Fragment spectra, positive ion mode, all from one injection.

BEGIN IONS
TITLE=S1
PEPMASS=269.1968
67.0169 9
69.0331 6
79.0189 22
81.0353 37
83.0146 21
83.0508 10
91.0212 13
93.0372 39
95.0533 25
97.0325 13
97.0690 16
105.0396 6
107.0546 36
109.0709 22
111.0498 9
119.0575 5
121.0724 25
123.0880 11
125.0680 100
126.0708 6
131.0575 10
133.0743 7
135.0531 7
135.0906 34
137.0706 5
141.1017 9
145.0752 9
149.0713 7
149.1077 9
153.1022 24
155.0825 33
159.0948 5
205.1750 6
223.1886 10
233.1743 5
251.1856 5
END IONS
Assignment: Neutral losses: CH2O2 to 223.1886. RT = 292 s

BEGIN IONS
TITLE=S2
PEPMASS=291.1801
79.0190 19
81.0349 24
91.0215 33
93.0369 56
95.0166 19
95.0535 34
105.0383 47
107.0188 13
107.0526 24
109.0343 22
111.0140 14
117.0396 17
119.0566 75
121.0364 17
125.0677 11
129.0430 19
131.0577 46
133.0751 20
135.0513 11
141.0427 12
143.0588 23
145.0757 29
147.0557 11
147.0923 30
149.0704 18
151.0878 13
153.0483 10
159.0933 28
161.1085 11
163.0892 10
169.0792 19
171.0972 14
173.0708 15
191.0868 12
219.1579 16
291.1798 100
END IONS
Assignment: Fragments with one fitting formula: 79.0190 C5H3O+. RT = 294 s

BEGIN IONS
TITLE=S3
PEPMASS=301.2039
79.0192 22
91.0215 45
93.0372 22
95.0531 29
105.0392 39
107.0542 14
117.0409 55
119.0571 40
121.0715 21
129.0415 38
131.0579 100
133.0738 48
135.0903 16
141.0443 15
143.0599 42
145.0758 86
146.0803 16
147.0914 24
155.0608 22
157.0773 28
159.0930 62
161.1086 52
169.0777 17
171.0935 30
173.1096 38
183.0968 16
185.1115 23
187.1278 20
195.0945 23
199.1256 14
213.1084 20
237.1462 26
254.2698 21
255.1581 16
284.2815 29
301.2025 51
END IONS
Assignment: Neutral losses: C2H6O to 255.1581. Fragments with one fitting formula: 143.0599 C9H7N2+. RT = 294 s

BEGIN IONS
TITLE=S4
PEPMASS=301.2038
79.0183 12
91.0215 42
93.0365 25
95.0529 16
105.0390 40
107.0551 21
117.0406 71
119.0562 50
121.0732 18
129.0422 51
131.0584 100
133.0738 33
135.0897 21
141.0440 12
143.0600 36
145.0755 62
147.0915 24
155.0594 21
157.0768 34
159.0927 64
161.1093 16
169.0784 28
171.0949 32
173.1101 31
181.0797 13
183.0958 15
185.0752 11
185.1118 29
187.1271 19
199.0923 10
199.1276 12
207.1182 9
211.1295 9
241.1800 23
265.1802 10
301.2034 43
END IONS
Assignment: Neutral losses: 2 H2O to 265.1802, C2H4O2 to 241.1800. Fragments with one fitting formula: 79.0183 C5H3O+. RT = 300 s

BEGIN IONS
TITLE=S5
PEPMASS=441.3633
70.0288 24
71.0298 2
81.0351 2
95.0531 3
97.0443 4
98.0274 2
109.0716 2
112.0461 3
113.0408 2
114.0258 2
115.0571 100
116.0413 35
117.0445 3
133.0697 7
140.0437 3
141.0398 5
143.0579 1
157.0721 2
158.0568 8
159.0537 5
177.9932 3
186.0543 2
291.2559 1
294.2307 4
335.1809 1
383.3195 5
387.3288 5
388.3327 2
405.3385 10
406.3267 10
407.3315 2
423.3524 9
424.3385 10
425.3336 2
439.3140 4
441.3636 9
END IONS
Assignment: Fragments with one fitting formula: 70.0288 C3H4NO+. Tentative formulas, best first: C24H49N4OS+ (63% of fragment height). RT = 302 s

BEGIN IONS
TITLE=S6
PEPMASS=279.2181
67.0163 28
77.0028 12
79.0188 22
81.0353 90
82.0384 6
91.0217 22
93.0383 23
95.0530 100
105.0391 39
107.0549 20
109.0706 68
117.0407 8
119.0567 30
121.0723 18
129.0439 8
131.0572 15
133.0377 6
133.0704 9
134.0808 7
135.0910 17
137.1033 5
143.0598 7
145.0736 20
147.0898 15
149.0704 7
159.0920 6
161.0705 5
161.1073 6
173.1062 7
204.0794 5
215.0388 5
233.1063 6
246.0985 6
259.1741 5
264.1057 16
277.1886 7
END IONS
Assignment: Fragments with one fitting formula: 79.0188 C5H3O+. RT = 302 s

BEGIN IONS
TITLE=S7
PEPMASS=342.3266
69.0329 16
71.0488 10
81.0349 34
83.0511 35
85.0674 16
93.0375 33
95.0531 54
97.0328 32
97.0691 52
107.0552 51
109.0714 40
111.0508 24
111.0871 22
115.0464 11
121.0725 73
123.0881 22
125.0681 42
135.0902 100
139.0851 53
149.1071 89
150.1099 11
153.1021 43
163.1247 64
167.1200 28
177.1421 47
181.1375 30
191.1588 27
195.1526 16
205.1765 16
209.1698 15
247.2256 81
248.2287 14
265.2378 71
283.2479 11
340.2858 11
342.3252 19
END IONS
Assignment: No annotation. RT = 308 s

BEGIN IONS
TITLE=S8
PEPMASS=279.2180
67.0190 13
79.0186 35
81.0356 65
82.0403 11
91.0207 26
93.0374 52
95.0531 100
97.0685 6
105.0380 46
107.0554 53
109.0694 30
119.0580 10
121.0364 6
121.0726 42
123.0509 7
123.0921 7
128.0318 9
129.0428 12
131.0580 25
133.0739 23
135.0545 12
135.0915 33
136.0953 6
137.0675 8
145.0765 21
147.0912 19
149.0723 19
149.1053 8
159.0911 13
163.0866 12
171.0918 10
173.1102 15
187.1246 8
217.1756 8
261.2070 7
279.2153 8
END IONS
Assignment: Fragments with one fitting formula: 147.0912 C9H11N2+, 123.0921 C7H11N2+, 79.0186 C5H3O+, 67.0190 C4H3O+. RT = 308 s

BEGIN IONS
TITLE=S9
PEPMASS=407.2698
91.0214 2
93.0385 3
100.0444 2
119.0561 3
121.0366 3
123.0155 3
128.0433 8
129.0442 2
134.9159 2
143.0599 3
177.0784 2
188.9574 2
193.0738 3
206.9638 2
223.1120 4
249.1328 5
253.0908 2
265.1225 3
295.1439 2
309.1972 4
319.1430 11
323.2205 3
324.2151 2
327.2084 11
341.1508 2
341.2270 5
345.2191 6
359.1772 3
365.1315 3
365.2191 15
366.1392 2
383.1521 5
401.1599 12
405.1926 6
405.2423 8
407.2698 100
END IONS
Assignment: Neutral losses: C3H6 to 365.2191. Fragments with one fitting formula: 143.0599 C9H7N2+. RT = 309 s

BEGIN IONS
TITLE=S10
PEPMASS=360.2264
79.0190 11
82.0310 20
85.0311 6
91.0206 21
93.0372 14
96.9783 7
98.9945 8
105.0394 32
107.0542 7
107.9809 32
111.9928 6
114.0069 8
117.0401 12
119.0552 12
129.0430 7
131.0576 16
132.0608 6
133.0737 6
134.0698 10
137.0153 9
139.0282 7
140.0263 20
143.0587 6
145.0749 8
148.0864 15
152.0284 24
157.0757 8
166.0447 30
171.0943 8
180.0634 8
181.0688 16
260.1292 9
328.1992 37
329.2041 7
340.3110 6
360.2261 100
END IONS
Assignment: Fragments with one fitting formula: 79.0190 C5H3O+. RT = 310 s

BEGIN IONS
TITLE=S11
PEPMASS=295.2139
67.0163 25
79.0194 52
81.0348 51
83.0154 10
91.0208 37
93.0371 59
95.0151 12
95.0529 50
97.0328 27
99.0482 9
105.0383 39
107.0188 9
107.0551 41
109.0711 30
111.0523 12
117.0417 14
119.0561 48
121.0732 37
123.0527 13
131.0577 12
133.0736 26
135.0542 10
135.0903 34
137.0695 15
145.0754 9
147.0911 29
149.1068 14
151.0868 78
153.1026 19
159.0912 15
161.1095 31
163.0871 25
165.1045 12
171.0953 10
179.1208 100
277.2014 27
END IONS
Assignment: Neutral losses: H2O to 277.2014. Fragments with one fitting formula: 159.0912 C10H11N2+, 149.1068 C9H13N2+. Often a marker: 159.0912 (tryptophan immonium); isomers are possible. RT = 316 s

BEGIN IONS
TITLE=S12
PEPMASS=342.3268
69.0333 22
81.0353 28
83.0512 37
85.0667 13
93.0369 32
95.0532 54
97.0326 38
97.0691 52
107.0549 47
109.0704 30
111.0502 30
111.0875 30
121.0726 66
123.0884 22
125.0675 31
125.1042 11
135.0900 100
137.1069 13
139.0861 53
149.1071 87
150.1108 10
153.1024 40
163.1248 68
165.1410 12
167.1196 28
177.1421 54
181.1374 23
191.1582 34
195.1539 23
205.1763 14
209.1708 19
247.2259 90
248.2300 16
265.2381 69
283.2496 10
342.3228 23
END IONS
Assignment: Neutral losses: C3H9N to 283.2496. Fragments with one fitting formula: 137.1069 C8H13N2+. RT = 316 s

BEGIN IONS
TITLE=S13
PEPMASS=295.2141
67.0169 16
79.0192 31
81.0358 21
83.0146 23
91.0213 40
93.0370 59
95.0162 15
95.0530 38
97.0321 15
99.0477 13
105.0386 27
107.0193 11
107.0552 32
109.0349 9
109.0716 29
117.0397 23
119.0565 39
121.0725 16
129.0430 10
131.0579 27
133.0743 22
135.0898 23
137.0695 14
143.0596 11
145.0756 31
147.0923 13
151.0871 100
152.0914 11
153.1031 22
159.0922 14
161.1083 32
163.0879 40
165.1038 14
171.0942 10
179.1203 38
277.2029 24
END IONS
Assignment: Fragments with one fitting formula: 153.1031 C8H13N2O+, 145.0756 C9H9N2+. RT = 318 s

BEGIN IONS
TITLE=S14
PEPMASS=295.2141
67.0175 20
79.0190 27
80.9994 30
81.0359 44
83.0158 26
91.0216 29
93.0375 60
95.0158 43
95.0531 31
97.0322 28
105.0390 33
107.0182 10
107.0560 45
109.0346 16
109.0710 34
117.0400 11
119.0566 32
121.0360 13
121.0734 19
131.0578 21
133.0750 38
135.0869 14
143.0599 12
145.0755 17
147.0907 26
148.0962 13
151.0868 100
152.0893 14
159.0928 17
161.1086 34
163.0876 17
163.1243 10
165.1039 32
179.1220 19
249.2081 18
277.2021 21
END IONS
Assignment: Neutral losses: H2O to 277.2021. Fragments with one fitting formula: 143.0599 C9H7N2+, 79.0190 C5H3O+. RT = 320 s

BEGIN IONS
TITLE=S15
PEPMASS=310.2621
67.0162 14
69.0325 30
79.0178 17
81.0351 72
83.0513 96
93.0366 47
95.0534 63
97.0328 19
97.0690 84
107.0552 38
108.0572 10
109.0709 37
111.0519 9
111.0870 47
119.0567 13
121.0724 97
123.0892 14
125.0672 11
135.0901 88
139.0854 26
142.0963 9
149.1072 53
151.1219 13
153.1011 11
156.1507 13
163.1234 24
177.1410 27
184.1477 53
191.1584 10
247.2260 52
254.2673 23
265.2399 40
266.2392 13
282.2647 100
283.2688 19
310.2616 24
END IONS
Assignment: Neutral losses: CO to 282.2647. Fragments with one fitting formula: 79.0178 C5H3O+. RT = 322 s

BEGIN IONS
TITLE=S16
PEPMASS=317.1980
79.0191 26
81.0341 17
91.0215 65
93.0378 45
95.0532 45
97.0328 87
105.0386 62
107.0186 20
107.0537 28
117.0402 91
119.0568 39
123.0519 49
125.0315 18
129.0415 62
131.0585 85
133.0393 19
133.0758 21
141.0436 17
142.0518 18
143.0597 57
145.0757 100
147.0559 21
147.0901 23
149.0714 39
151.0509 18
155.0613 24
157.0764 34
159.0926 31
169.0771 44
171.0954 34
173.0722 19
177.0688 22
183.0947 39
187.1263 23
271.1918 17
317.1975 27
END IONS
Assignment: Fragments with one fitting formula: 81.0341 C5H5O+. RT = 322 s

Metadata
Source: Rivulariaceae (cyanobacteria)
MS platform: maXis
Method: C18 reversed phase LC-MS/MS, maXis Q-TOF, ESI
Extract: crude extract
Study: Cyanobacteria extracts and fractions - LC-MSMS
